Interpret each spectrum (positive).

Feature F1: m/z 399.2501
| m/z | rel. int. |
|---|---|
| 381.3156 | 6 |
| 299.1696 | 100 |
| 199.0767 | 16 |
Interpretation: The ion is C18H40O7P+. This scan alone may not settle the call. Some main peaks are unassigned, so the spectrum may be mixed. Elutes at 1957 s.

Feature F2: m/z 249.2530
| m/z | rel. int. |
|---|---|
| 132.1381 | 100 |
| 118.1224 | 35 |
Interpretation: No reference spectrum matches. No formula scored well. By mass alone: 132.1381 C7H18NO+, 118.1224 C6H16NO+. Elutes at 1961 s.

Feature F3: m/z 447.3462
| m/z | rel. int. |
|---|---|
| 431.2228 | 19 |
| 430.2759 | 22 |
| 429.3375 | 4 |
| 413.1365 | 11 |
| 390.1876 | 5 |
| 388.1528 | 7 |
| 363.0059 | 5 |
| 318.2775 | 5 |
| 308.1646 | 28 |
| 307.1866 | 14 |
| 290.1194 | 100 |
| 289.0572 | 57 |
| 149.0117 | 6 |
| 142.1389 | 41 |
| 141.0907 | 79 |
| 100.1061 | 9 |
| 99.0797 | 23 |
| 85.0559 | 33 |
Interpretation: Best ion formula, uncertain: C28H47O4+. Some main peaks are unassigned, so the spectrum may be mixed. Elutes at 1965 s.

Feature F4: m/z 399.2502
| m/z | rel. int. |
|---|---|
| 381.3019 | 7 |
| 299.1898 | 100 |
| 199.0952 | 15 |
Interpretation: The ion is C18H40O7P+. This scan alone may not settle the call. Some main peaks are unassigned, so the spectrum may be mixed. Elutes at 1966 s.

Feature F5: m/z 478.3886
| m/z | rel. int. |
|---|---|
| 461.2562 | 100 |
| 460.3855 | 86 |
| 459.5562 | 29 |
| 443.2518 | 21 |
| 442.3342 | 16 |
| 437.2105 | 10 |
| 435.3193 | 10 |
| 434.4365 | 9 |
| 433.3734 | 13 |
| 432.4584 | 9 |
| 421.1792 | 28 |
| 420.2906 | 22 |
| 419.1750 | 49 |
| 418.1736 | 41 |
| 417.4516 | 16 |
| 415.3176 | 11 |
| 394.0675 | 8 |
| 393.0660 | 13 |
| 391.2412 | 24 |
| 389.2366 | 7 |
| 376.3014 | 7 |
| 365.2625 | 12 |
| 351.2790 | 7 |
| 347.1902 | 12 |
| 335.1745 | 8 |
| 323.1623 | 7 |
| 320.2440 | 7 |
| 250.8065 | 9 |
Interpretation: The ion is C29H52NO4+. This scan alone may not settle the call. Elutes at 1968 s.

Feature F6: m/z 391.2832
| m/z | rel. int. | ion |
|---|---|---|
| 387.1134 | 6 |  |
| 374.3139 | 8 |  |
| 374.2390 | 14 |  |
| 275.9052 | 6 |  |
| 230.0497 | 6 |  |
| 176.8251 | 6 |  |
| 151.8114 | 6 |  |
| 150.0266 | 42 |  |
| 149.0233 | 100 | C8H5O3+ |
| 141.1054 | 6 |  |
| 130.0904 | 6 |  |
| 112.9914 | 6 |  |
Interpretation: Ion C24H39O4+, likely [M+H]+ of C24H38O4; structure open. Confidence 0.81. Elutes at 1970 s.
Chance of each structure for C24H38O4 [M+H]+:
- 0.07 Dioctyl Phthalate, CCCCCCCCOC(=O)c1ccccc1C(=O)OCCCCCCCC
- 0.06 Diisooctyl phthalate, CC(C)CCCCCOC(=O)c1ccccc1C(=O)OCCCCCC(C)C
- 0.06 Di-n-2-propylpentylphthalate, CCCC(CCC)COC(=O)c1ccccc1C(=O)OCC(CCC)CCC
- 0.81 something else

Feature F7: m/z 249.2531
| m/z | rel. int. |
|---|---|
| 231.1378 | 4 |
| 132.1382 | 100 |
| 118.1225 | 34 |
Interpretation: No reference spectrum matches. No formula scored well. By mass alone: 132.1382 C7H18NO+, 118.1225 C6H16NO+. Elutes at 1971 s.

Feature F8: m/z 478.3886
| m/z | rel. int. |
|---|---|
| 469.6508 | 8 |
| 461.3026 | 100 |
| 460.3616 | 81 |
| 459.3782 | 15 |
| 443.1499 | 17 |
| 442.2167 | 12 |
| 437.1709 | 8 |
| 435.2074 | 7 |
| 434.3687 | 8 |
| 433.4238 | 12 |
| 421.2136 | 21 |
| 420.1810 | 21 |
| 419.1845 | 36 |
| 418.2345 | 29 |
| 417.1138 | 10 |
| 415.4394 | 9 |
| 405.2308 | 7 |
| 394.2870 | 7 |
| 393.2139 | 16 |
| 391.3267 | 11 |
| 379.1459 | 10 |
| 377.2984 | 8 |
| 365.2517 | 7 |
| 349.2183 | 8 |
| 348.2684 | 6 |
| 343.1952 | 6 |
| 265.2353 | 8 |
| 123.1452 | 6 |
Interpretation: Best ion formula, uncertain: C29H52NO4+. This scan alone may not settle the call. Elutes at 1975 s.

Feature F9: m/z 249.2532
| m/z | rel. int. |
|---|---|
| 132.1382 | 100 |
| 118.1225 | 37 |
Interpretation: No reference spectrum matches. No formula scored well. By mass alone: 132.1382 C7H18NO+, 118.1225 C6H16NO+. Elutes at 1980 s.

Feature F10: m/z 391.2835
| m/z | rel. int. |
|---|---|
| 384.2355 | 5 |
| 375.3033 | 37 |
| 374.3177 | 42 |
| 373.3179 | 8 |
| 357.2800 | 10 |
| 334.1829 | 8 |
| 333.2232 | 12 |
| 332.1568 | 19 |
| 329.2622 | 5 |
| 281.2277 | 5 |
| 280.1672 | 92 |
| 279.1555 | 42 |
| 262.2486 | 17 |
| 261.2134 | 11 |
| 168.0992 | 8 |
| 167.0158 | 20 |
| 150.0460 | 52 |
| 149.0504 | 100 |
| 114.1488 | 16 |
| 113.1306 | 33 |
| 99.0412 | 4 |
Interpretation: Ion C24H39O4+, likely [M+H]+ of C24H38O4; structure open. Elutes at 1981 s.

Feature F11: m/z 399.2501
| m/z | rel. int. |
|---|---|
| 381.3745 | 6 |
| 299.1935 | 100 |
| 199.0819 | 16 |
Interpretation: The ion is C18H40O7P+. This scan alone may not settle the call. Some main peaks are unassigned, so the spectrum may be mixed. Elutes at 1986 s.

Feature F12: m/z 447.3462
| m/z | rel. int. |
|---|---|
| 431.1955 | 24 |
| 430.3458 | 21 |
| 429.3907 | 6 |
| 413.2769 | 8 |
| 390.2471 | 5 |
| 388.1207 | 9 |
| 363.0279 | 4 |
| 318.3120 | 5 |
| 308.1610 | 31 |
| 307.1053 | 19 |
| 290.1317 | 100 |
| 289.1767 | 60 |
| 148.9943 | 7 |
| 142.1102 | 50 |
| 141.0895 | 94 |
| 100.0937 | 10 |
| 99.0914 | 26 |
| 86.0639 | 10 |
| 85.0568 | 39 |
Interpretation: Best ion formula, uncertain: C28H47O4+. This scan alone may not settle the call. Some main peaks are unassigned, so the spectrum may be mixed. Elutes at 1994 s.

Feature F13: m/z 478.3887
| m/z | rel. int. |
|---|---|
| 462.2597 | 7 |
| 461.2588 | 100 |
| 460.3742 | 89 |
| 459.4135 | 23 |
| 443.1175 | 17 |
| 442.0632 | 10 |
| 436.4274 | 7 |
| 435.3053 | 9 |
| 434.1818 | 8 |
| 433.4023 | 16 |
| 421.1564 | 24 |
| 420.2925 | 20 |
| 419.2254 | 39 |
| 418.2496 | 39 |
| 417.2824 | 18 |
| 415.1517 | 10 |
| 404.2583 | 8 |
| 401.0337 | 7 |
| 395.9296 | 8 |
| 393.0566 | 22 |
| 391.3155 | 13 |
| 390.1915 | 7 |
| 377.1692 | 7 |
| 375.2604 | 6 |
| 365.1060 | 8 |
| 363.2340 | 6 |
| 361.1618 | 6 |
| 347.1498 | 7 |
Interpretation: Best ion formula, uncertain: C29H52NO4+. This scan alone may not settle the call. Elutes at 1995 s.

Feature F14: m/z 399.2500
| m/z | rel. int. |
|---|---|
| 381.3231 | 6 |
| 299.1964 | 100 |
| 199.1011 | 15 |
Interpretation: The ion is C18H40O7P+. This scan alone may not settle the call. Elutes at 2001 s.

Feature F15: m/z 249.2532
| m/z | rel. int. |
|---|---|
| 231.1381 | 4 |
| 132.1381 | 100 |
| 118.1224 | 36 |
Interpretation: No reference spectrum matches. No formula scored well. By mass alone: 132.1381 C7H18NO+, 118.1224 C6H16NO+. Elutes at 2003 s.

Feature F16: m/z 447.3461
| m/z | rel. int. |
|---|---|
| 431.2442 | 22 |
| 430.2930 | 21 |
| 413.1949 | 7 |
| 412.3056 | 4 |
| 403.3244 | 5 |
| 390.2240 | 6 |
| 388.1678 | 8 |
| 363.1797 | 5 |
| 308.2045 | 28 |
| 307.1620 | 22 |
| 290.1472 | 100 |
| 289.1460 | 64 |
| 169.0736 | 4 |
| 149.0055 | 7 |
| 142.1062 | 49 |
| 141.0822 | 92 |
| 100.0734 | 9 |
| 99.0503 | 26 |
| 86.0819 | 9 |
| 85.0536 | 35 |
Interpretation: Best ion formula, uncertain: C28H47O4+. This scan alone may not settle the call. Some main peaks are unassigned, so the spectrum may be mixed. Elutes at 2005 s.

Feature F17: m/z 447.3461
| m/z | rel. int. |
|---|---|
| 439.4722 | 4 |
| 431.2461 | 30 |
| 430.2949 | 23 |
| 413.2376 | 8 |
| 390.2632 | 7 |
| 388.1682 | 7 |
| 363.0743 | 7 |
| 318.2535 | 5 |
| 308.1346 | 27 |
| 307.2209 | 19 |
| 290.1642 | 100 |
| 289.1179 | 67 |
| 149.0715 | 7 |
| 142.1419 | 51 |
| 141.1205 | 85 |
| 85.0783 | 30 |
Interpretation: Best ion formula, uncertain: C28H47O4+. This scan alone may not settle the call. Some main peaks are unassigned, so the spectrum may be mixed. Elutes at 2012 s.

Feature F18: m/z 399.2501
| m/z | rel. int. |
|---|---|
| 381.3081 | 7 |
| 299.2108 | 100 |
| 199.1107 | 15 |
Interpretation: The ion is C18H40O7P+. This scan alone may not settle the call. Elutes at 2013 s.

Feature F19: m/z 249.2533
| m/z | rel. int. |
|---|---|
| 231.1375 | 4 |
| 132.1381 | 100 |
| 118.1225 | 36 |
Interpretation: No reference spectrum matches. No formula scored well. By mass alone: 132.1381 C7H18NO+, 118.1225 C6H16NO+. Elutes at 2014 s.

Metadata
Instrument: LTQ Velos ETD
Method: LC-MS/MS lipidomics positive mode
Run type: pooled QC
Title: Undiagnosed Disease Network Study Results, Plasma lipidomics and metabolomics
